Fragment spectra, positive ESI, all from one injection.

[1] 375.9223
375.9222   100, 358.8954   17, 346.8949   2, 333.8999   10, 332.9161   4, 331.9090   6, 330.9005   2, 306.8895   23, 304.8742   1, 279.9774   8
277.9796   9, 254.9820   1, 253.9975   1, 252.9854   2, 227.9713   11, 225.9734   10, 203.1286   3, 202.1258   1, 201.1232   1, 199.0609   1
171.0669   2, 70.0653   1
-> Reads as inorganic or metal-containing ion. (p = 0.80). RT 2.7 min.

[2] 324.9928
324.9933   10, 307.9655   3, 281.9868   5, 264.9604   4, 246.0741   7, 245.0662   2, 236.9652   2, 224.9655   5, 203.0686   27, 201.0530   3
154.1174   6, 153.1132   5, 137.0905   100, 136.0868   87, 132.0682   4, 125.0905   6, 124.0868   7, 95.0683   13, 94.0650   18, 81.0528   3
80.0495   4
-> Small ions: 124.0868 C6H10N3+, 94.0650 C6H8N+. No confident formula. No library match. RT 2.7 min.

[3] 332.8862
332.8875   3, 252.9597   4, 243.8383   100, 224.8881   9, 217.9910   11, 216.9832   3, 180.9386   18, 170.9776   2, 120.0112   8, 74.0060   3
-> Reads as inorganic or metal-containing ion. (p = 0.80). RT 2.7 min.

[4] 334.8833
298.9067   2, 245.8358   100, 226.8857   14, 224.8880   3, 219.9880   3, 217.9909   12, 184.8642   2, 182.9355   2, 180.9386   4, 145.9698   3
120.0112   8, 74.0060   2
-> Reads as inorganic or metal-containing ion. (p = 0.80). RT 2.7 min.

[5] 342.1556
342.1559   14 (C17H20N5O3+ precursor), 246.0984   100 (C11H12N5O2+ (C6H8O lost)), 229.1559   3, 229.0719   8 (C11H9N4O2+), 217.0719   17 (C10H9N4O2+), 203.0926   4, 197.1031   7 (C8H13N4O2+), 193.0607   3, 187.0500   5 (C10H7N2O2+), 185.9547   4
183.0874   10 (C7H11N4O2+), 171.1239   15 (C7H15N4O+), 157.1084   6 (C6H13N4O+), 154.0974   10 (C7H12N3O+), 152.0817   11 (C7H10N3O+), 140.0817   6 (C6H10N3O+), 139.0975   3, 115.0865   4 (C5H11N2O+), 97.0648   17 (C6H9O+), 72.0810   5 (C4H10N+)
70.0654   8 (C4H8N+), 60.0560   4
-> Tentative composition C17H20N5O3+. (p = 0.88). RT 2.6 min.

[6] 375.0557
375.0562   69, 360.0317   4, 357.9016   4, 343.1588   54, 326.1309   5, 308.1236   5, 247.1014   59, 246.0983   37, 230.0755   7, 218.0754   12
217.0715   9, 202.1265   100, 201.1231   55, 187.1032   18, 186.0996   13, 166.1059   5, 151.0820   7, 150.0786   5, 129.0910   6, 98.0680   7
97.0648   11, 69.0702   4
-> Small ions: 129.0910 C7H13O2+, 97.0648 C6H9O+. No confident formula. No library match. RT 2.7 min.

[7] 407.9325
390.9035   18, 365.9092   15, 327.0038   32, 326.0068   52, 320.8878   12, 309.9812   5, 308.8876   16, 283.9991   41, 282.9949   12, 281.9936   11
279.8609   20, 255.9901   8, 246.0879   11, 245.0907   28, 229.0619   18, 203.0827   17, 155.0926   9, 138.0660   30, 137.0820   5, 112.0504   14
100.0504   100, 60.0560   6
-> Small ions: 155.0926 C6H11N4O+, 138.0660 C6H8N3O+, 137.0820 C6H9N4+, 112.0504 C4H6N3O+, 100.0504 C3H6N3O+. No confident formula. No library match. RT 2.6 min.

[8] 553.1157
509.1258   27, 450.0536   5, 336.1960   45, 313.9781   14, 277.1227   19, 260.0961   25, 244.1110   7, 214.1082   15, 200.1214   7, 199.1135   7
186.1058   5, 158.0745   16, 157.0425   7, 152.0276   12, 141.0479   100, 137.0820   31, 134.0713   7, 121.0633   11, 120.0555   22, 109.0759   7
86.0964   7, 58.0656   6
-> Mass differences fit CO2 to 509.1258. Small ions: 137.0820 C6H9N4+, 134.0713 C7H8N3+, 120.0555 C6H6N3+, 109.0759 C6H9N2+, 86.0964 C5H12N+, 58.0656 C3H8N+. No confident formula. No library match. RT 2.7 min.

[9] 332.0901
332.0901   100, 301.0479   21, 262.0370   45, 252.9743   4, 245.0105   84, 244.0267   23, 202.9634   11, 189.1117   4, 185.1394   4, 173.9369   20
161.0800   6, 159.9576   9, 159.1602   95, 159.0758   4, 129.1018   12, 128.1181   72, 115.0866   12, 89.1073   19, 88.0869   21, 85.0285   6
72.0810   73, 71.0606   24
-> Mass differences fit CH5N to 301.0479. Small ions: 129.1018 C6H13N2O+, 128.1181 C6H14N3+, 115.0866 C5H11N2O+, 89.1073 C4H13N2+, 88.0869 C3H10N3+, 85.0285 C4H5O2+, 72.0810 C4H10N+, 71.0606 C3H7N2+. No confident formula. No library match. RT 2.6 min.

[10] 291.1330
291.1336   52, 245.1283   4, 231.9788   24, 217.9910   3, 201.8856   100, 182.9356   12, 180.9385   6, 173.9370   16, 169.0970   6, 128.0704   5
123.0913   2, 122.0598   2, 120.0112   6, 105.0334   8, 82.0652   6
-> Tentative composition C15H19N2O4+. A better scan would help confirm this. Much of the strong signal is not assigned to this ion. RT 2.6 min.

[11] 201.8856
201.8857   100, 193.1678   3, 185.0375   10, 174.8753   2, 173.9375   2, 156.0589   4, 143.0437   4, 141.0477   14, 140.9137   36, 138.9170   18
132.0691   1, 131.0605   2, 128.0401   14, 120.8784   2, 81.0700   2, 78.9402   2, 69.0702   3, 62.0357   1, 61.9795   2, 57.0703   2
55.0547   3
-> No confident formula. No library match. RT 2.7 min.

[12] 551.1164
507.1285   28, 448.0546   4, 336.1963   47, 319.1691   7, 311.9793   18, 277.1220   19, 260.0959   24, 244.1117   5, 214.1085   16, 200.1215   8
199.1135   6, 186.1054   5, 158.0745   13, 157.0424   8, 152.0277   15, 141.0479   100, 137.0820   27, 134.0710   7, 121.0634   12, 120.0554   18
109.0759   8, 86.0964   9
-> Small ions: 137.0820 C6H9N4+, 134.0710 C7H8N3+, 120.0554 C6H6N3+, 109.0759 C6H9N2+, 86.0964 C5H12N+. No confident formula. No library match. RT 2.7 min.

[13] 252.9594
252.9597   20 (C7H7Cl2N2O2S+ precursor), 244.1980   2, 217.9909   22 (C7H7ClN2O2S+•), 216.9831   12 (C7H6ClN2O2S+ (HCl lost)), 206.9542   3, 194.1537   3, 180.9386   100 (C4H3Cl2N2S+ (C3H4O2 lost)), 172.9933   2, 170.9776   9 (C6H4ClN2S+ (CH3ClO2 lost)), 160.9666   3
145.9697   3, 144.9619   2
-> Tentative composition C7H7Cl2N2O2S+. (p = 0.65). RT 2.7 min.

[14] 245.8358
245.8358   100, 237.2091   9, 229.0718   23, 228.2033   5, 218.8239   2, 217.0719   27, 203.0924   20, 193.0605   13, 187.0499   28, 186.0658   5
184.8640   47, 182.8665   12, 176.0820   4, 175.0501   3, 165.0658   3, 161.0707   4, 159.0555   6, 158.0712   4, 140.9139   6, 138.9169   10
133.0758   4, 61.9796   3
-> No confident formula. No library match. RT 2.7 min.

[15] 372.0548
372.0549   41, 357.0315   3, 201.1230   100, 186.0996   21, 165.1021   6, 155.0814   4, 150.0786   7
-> Small ions: 165.1021 C9H13N2O+. Ranked ion formulas (unconfirmed): C14H19BrN3O4+ (score 0.33, explains 92%). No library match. RT 2.7 min.

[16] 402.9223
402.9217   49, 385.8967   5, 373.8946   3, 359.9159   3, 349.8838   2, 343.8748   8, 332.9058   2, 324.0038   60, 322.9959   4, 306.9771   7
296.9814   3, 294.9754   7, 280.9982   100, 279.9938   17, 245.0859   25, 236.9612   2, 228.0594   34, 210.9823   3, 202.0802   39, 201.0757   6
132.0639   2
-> Composition C11H10Br2N5O2+; not identified further. The selected precursor is its M+1 isotope peak. RT 2.6 min.

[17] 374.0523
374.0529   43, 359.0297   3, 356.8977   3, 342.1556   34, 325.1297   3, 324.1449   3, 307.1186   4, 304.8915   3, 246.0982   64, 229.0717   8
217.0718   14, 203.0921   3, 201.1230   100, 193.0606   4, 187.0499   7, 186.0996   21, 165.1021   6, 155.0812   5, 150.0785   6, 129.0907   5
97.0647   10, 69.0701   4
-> Small ions: 165.1021 C9H13N2O+, 97.0647 C6H9O+. No confident formula. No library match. RT 2.7 min.

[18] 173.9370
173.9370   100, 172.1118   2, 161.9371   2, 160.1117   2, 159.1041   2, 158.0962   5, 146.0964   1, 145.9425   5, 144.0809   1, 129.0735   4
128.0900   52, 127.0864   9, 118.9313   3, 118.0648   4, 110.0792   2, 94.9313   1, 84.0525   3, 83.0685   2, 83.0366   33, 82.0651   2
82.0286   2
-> No confident formula. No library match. RT 2.7 min.

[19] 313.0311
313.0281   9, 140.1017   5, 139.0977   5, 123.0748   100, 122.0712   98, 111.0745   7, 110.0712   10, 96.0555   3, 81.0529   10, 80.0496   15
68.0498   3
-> Small ions: 110.0712 C5H8N3+, 80.0496 C5H6N+. No confident formula. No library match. RT 2.5 min.

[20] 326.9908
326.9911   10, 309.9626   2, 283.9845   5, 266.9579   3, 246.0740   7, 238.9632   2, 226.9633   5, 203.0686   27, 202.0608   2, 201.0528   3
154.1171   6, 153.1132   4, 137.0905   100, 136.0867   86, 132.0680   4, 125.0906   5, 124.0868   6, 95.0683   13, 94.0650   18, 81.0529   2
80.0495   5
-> Small ions: 124.0868 C6H10N3+, 94.0650 C6H8N+. No confident formula. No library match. RT 2.7 min.

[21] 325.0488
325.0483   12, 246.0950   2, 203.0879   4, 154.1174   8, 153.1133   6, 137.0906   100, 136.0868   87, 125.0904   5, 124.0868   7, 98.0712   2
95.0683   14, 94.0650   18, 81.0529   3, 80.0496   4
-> Small ions: 124.0868 C6H10N3+, 94.0650 C6H8N+. No confident formula. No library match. RT 2.6 min.

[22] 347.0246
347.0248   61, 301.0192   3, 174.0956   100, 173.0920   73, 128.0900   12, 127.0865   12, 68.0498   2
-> Small ions: 127.0865 C6H11N2O+. No confident formula. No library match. RT 2.6 min.

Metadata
Source given for the study: environmental samples
Instrument: Q Exactive
Study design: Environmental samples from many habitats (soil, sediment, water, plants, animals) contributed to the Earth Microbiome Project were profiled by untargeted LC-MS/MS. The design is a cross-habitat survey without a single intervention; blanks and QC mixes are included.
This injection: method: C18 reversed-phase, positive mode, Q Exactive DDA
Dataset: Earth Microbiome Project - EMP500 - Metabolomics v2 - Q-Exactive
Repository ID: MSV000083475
